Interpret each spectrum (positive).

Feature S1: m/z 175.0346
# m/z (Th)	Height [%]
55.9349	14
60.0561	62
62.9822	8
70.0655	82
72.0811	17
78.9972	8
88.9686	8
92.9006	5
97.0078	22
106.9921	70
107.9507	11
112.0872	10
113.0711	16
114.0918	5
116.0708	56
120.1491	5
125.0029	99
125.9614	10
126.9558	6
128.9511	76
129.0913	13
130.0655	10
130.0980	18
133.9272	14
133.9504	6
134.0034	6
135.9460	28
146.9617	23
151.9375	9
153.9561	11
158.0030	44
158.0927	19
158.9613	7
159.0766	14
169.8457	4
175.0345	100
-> No annotation. Eluted at 1.2 min.

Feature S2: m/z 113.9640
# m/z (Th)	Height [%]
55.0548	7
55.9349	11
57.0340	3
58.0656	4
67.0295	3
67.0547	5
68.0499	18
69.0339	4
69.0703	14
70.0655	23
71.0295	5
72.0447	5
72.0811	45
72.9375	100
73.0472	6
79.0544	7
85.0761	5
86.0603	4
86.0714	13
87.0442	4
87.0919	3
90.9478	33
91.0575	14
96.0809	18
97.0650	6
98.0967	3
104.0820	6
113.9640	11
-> Reads as iron adduct ion (FeC2H4NO+). This scan alone may not settle the call. Eluted at 1.2 min.

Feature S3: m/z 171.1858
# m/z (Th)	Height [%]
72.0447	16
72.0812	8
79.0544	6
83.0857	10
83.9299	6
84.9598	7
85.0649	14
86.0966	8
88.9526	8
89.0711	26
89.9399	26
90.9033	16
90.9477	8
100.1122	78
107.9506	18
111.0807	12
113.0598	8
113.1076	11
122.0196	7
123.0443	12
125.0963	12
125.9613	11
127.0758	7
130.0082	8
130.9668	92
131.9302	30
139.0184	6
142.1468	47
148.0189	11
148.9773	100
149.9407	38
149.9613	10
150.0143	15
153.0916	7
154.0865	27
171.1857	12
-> Ion formula probably C10H23N2+. This scan alone may not settle the call. Much of the strong signal is not assigned to this ion. Eluted at 1.2 min.

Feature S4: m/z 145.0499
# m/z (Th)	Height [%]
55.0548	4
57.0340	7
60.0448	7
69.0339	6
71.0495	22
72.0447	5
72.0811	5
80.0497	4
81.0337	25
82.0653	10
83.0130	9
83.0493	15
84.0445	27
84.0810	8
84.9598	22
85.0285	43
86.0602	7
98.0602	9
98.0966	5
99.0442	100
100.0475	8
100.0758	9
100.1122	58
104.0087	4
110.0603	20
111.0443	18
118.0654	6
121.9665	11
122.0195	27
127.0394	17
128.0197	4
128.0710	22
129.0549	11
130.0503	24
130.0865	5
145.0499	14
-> The ion is C6H9O4+. Eluted at 1.3 min.

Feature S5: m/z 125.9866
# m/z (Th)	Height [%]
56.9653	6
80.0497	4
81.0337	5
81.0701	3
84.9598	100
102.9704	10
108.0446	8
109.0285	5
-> Reads as calcium adduct ion (CaC3H4NO2+). Eluted at 1.3 min.

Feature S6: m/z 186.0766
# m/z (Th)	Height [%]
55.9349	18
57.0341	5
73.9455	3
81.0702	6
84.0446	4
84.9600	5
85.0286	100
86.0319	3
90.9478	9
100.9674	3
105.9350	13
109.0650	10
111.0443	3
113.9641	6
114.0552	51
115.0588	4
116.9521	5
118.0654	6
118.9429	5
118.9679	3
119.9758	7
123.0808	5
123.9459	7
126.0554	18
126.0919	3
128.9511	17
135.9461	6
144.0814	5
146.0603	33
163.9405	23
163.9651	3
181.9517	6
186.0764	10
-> Ion formula probably C8H12NO4+. This scan alone may not settle the call. Eluted at 1.3 min.
Peaks: 57.0341 C3H5O+; 81.0702 C6H9+; 84.0446 C4H6NO+; 85.0286 C4H5O2+; 109.0650 C7H9O+ (loss of CH3NO3); 114.0552 C5H8NO2+ (loss of C3H4O2); 126.0554 C6H8NO2+ (loss of C2H4O2); 186.0764 C8H12NO4+ precursor

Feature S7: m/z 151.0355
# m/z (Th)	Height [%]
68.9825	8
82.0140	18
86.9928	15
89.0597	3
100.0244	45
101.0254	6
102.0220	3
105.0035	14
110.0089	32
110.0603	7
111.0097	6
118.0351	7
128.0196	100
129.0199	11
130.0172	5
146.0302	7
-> Reads as magnesium adduct ion (MgC5H7N2O2+). Eluted at 1.3 min.

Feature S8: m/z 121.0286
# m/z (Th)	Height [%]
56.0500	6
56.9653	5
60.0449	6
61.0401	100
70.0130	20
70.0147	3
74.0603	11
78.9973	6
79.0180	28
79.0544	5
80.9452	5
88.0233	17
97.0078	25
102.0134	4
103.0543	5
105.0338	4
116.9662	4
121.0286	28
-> The ion is C7H5O2+. Another ion of the same compound would help confirm this. Much of the strong signal is not assigned to this ion. Eluted at 1.3 min.

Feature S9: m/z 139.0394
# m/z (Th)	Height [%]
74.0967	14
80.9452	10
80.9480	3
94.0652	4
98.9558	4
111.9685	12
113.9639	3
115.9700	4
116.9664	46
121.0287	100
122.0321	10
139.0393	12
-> [M+H]+ of C7H6O3; best candidate, uncertain: Salicylic acid, O=C(O)c1ccccc1O. Eluted at 1.3 min.
Structure candidates for C7H6O3 [M+H]+, most likely first: Salicylic acid, O=C(O)c1ccccc1O, p=0.53; O=C(O)C1=CC(=CO)C=C1, p=0.09; 2-cyclopenta-2,4-dien-1-ylidene-2-hydroxyacetic acid, O=C(O)C(O)=C1C=CC=C1, p=0.05; other, p=0.33
Peaks: 121.0287 C7H5O2+ (loss of H2O); 139.0393 C7H7O3+ precursor

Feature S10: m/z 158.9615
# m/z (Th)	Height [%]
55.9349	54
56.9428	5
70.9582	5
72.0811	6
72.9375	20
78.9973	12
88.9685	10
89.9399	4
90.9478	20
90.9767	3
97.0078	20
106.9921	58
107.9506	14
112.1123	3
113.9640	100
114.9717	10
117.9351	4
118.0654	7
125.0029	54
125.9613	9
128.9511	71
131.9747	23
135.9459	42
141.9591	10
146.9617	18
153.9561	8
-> Likely inorganic or metal-containing ion. Eluted at 1.3 min.

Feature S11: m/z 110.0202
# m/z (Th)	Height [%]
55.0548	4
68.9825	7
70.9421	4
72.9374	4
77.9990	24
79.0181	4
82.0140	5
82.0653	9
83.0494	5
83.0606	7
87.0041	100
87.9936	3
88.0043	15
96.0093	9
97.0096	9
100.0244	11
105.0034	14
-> Reads as magnesium adduct ion (MgC2H4N3O+). Eluted at 1.3 min.

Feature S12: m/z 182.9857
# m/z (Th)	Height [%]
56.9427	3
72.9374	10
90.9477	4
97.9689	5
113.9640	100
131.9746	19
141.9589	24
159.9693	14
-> Likely inorganic or metal-containing ion. Eluted at 1.4 min.

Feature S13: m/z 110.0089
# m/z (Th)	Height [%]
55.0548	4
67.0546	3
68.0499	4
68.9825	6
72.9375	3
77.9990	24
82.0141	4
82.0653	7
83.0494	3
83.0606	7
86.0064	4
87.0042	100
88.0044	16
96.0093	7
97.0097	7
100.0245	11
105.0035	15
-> Reads as magnesium adduct ion (MgC3H4NO2+). Eluted at 1.4 min.

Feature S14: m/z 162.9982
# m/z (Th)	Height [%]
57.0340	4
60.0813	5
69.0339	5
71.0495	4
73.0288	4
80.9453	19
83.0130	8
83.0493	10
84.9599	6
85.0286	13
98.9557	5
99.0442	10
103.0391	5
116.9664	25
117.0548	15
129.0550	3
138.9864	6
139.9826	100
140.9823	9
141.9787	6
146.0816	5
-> Likely inorganic or metal-containing ion. This scan alone may not settle the call. Eluted at 1.4 min.

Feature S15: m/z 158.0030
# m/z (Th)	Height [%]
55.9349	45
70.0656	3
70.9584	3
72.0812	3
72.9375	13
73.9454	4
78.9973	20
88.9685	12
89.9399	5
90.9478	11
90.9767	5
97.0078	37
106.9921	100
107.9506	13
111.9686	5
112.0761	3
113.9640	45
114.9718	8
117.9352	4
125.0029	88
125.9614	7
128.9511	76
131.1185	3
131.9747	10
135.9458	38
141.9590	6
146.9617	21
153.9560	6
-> Reads as iron adduct ion (FeC5H10O2+). This scan alone may not settle the call. Eluted at 1.4 min.

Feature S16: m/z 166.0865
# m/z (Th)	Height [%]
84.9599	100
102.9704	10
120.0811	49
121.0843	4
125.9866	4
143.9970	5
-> The ion is C9H12NO2+. This scan alone may not settle the call. Much of the strong signal is not assigned to this ion. Eluted at 1.4 min.

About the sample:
Species: Homo sapiens
Instrument: Q Exactive
Study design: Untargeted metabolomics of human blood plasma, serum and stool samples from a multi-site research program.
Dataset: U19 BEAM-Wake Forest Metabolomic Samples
